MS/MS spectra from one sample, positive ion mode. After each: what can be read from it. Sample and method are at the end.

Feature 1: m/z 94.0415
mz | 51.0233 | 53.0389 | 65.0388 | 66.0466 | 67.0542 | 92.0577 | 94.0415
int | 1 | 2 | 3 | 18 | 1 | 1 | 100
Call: Neutral losses: CO to 66.0466. Fragments with one fitting formula: 65.0388 C5H5+, 53.0389 C4H5+. No formula scored well. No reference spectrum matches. Eluted at 1138 s.

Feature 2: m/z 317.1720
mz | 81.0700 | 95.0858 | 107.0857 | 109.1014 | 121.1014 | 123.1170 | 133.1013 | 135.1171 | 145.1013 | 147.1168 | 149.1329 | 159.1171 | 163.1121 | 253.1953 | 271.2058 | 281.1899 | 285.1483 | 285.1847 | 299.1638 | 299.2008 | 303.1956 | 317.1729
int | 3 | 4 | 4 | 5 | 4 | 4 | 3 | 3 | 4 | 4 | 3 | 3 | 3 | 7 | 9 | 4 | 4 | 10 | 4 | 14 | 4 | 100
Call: Tentative composition C17H26NaO4+. (p = 0.59). Eluted at 1143 s.
Annotated peaks: 81.0700 = C6H9+ | 95.0858 = C7H11+ | 107.0857 = C8H11+ | 109.1014 = C8H13+ | 121.1014 = C9H13+ loss of C8H13NaO4 | 123.1170 = C9H15+ loss of C8H11NaO4 | 133.1013 = C10H13+ loss of C7H13NaO4 | 135.1171 = C10H15+ loss of C7H11NaO4 | 145.1013 = C11H13+ loss of C6H13NaO4 | 147.1168 = C11H15+ loss of C6H11NaO4 | 149.1329 = C11H17+ loss of C6H9NaO4 | 159.1171 = C12H15+ loss of C5H11NaO4 | 163.1121 = C11H15O+ loss of C6H11NaO3 | 317.1729 = precursor

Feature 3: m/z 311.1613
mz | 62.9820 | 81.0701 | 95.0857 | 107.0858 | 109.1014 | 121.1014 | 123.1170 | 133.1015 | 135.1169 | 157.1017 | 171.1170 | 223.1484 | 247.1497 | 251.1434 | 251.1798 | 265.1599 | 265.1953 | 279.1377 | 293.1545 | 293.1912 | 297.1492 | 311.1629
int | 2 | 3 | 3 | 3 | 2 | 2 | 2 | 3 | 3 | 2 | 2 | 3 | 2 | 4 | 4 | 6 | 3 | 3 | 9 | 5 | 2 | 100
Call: Ion formula C18H24NaO3+; adduct and structure open. Another ion of the same compound would help confirm this. (p = 0.95). Eluted at 1127 s.
Annotated peaks: 81.0701 = C6H9+ | 95.0857 = C7H11+ | 107.0858 = C8H11+ | 109.1014 = C8H13+ | 121.1014 = C9H13+ loss of C9H11NaO3 | 123.1170 = C9H15+ loss of C9H9NaO3 | 133.1015 = C10H13+ loss of C8H11NaO3 | 135.1169 = C10H15+ loss of C8H9NaO3 | 157.1017 = C12H13+ loss of C6H11NaO3 | 171.1170 = C13H15+ loss of C5H9NaO3 | 223.1484 = C17H19+ loss of CH5NaO3 | 251.1434 = C18H19O+ loss of H5NaO2 | 311.1629 = precursor

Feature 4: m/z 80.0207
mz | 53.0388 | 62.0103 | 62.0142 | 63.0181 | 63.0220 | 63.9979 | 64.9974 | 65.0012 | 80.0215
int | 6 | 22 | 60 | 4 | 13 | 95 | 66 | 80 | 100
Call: Neutral losses: H2O to 62.0103. No formula scored well. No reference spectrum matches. Eluted at 1126 s.

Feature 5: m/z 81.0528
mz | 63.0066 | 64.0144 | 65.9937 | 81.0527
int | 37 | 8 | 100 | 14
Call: Tentative composition C5H6N+. The selected precursor is its M+1 isotope peak. Eluted at 1141 s.

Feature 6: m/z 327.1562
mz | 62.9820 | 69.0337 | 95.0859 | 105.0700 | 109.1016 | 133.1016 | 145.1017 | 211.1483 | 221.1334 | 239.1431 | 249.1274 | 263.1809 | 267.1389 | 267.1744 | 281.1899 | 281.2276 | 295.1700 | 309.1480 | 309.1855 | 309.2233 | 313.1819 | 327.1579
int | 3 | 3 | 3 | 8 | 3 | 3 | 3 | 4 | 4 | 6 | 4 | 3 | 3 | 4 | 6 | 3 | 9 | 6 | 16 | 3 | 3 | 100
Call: Likely formula C18H24O4 ([M+Na]+, ion C18H24NaO4+). (p = 0.89). Eluted at 1143 s.
Chance of each structure for C18H24O4 [M+Na]+: 14% Estetrol, CC12CCC3c4ccc(O)cc4CCC3C1C(O)C(O)C2O | 5% CC12CCC3c4ccc(O)cc4CC(O)C3C1CC(O)C2O | 3% CC(C)C12OC1C=C1C3(C)CCC(O)CC3CC3OC13C2=O | 78% other
Annotated peaks: 69.0337 = C4H5O+ | 95.0859 = C7H11+ | 105.0700 = C8H9+ | 109.1016 = C8H13+ | 133.1016 = C10H13+ loss of C8H11NaO4 | 145.1017 = C11H13+ loss of C7H11NaO4 | 211.1483 = C16H19+ loss of C2H5NaO4 | 221.1334 = C17H17+ loss of CH7NaO4 | 239.1431 = C17H19O+ loss of CH5NaO3 | 249.1274 = C18H17O+ loss of H7NaO3 | 267.1389 = C18H19O2+ loss of H5NaO2 | 327.1579 = precursor

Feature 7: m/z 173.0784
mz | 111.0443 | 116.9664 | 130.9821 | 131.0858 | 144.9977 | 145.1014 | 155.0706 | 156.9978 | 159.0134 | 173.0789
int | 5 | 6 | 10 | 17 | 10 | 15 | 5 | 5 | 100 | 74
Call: Tentative composition C6H14NaO4+. Another ion of the same compound would help confirm this. Eluted at 1139 s.

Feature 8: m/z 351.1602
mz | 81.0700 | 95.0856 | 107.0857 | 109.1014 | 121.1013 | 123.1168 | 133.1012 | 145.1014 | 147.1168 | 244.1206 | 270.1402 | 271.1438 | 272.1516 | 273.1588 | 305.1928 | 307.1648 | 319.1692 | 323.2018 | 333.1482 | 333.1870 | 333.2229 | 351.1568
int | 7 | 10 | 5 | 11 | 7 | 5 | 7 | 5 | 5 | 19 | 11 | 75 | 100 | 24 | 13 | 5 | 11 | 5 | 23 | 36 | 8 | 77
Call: Fragments with one fitting formula: 147.1168 C11H15+, 133.1012 C10H13+, 123.1168 C9H15+, 121.1013 C9H13+, 109.1014 C8H13+, 107.0857 C8H11+, 95.0856 C7H11+, 81.0700 C6H9+. No formula scored well. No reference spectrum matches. Eluted at 1148 s.

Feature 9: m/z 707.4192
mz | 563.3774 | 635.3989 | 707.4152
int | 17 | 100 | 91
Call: Candidate ion formulas, none certain: C33H64NaO14+ (100% of fragment height). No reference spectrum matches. Eluted at 1122 s.

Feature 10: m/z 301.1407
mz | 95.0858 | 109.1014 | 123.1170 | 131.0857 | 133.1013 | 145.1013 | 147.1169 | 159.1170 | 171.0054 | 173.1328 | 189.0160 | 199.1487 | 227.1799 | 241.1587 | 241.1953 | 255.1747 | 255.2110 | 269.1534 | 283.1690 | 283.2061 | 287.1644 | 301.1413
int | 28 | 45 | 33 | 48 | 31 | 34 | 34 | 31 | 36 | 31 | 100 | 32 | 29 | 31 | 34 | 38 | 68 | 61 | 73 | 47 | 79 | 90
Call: Tentative composition C16H22NaO4+. This scan alone may not settle the call. (p = 0.88). Eluted at 1142 s.
Annotated peaks: 95.0858 = C7H11+ | 109.1014 = C8H13+ loss of C8H9NaO4 | 123.1170 = C9H15+ loss of C7H7NaO4 | 131.0857 = C10H11+ loss of C6H11NaO4 | 133.1013 = C10H13+ loss of C6H9NaO4 | 145.1013 = C11H13+ loss of C5H9NaO4 | 147.1169 = C11H15+ loss of C5H7NaO4 | 159.1170 = C12H15+ loss of C4H7NaO4 | 173.1328 = C13H17+ loss of C3H5NaO4 | 189.0160 = C8H6NaO4+ loss of C8H16 | 199.1487 = C15H19+ loss of CH3NaO4 | 301.1413 = precursor

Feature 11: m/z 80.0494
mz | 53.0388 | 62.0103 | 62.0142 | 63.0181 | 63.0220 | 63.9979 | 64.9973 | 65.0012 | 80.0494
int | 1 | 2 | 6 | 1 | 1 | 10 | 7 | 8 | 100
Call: Tentative composition C5H6N+. Eluted at 1142 s.

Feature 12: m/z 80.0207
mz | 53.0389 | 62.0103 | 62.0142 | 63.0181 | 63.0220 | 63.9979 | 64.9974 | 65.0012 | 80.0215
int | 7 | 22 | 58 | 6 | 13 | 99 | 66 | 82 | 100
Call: Neutral losses: H2O to 62.0103. No formula scored well. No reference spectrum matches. Eluted at 1136 s.

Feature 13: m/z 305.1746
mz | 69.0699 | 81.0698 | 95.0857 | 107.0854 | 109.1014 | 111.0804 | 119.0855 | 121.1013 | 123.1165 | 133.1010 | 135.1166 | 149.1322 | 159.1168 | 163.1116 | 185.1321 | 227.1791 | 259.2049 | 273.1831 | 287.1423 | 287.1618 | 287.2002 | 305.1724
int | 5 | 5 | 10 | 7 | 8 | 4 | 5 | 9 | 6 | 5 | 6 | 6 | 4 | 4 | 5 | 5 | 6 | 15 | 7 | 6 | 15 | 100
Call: Tentative composition C18H25O4+. This scan alone may not settle the call. (p = 0.80). Eluted at 1149 s.
Annotated peaks: 69.0699 = C5H9+ | 81.0698 = C6H9+ | 95.0857 = C7H11+ | 107.0854 = C8H11+ loss of C10H14O4 | 109.1014 = C8H13+ loss of C10H12O4 | 111.0804 = C7H11O+ loss of C11H14O3 | 119.0855 = C9H11+ loss of C9H14O4 | 121.1013 = C9H13+ loss of C9H12O4 | 123.1165 = C9H15+ loss of C9H10O4 | 133.1010 = C10H13+ loss of C8H12O4 | 135.1166 = C10H15+ loss of C8H10O4 | 149.1322 = C11H17+ loss of C7H8O4 | 159.1168 = C12H15+ loss of C6H10O4 | 163.1116 = C11H15O+ loss of C7H10O3 | 185.1321 = C14H17+ loss of C4H8O4 | 227.1791 = C17H23+ loss of CH2O4 | 305.1724 = precursor

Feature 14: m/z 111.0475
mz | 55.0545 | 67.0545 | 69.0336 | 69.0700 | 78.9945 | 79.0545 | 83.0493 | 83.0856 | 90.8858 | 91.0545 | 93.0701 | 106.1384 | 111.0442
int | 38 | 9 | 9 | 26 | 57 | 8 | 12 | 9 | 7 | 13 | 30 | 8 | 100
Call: No formula scored well. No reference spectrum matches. Eluted at 1152 s.

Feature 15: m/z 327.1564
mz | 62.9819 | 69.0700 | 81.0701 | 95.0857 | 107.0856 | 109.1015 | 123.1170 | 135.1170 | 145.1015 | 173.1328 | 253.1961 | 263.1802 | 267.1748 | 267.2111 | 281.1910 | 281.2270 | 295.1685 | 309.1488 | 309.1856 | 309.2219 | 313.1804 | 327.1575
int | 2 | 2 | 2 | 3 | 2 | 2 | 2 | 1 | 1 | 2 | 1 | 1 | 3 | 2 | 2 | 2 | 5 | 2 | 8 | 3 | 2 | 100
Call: Likely formula C18H24O4 ([M+Na]+, ion C18H24NaO4+). Eluted at 1154 s.

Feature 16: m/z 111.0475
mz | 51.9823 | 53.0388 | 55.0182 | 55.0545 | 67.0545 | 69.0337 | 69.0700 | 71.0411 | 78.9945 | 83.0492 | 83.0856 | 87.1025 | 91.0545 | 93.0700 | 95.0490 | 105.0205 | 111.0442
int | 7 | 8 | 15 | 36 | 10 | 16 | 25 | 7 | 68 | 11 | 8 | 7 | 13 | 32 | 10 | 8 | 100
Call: No formula scored well. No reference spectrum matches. Eluted at 1130 s.

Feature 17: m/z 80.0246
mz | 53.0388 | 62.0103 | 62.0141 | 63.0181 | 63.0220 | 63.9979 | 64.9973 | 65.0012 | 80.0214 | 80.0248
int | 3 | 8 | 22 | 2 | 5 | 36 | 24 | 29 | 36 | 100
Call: Ion formula C2H7OS+; adduct and structure open. The selected precursor is its M+1 isotope peak. Eluted at 1141 s.

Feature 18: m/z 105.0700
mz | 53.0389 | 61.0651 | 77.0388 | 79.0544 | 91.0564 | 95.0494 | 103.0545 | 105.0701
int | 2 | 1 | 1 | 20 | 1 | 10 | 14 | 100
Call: Ion formula C8H9+; adduct and structure open. Eluted at 1126 s.

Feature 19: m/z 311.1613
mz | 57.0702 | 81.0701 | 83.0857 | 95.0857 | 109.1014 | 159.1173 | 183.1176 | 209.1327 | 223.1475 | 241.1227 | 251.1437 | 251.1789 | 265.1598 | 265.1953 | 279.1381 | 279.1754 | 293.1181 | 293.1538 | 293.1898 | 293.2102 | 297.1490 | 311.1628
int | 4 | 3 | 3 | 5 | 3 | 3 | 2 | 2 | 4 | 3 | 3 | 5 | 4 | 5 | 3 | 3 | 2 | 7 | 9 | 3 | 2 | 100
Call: Ion formula C18H24NaO3+; adduct and structure open. Another ion of the same compound would help confirm this. Eluted at 1141 s.

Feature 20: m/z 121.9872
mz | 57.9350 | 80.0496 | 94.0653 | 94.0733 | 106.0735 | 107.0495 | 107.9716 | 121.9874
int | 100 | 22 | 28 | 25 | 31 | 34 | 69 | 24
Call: Likely inorganic or metal-containing ion. This scan alone may not settle the call. (p = 0.78). Eluted at 1135 s.

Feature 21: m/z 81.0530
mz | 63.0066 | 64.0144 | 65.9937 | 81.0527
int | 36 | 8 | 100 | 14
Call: Tentative composition C5H6N+. The selected precursor is its M+1 isotope peak. Eluted at 1152 s.

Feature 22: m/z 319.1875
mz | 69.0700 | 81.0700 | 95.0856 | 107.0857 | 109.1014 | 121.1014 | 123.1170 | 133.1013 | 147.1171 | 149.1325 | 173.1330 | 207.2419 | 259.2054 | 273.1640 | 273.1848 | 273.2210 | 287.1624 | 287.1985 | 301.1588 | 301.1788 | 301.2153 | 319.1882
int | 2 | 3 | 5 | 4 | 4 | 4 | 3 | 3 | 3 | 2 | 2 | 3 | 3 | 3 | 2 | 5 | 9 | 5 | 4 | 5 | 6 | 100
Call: Tentative composition C17H28NaO4+. Another ion of the same compound would help confirm this. (p = 0.68). Eluted at 1141 s.
Annotated peaks: 69.0700 = C5H9+ | 81.0700 = C6H9+ | 95.0856 = C7H11+ | 107.0857 = C8H11+ | 109.1014 = C8H13+ | 121.1014 = C9H13+ loss of C8H15NaO4 | 123.1170 = C9H15+ loss of C8H13NaO4 | 133.1013 = C10H13+ loss of C7H15NaO4 | 147.1171 = C11H15+ loss of C6H13NaO4 | 149.1325 = C11H17+ loss of C6H11NaO4 | 173.1330 = C13H17+ loss of C4H11NaO4 | 287.1624 = C16H24NaO3+ loss of CH4O | 301.1788 = C17H26NaO3+ loss of H2O | 319.1882 = precursor

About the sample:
MS platform: Q Exactive HF
Material: river surface water
Setting: river, Luxembourg monitoring
Extract: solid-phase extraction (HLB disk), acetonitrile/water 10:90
Method: LC-HRMS Q Exactive HF, positive mode
Dataset: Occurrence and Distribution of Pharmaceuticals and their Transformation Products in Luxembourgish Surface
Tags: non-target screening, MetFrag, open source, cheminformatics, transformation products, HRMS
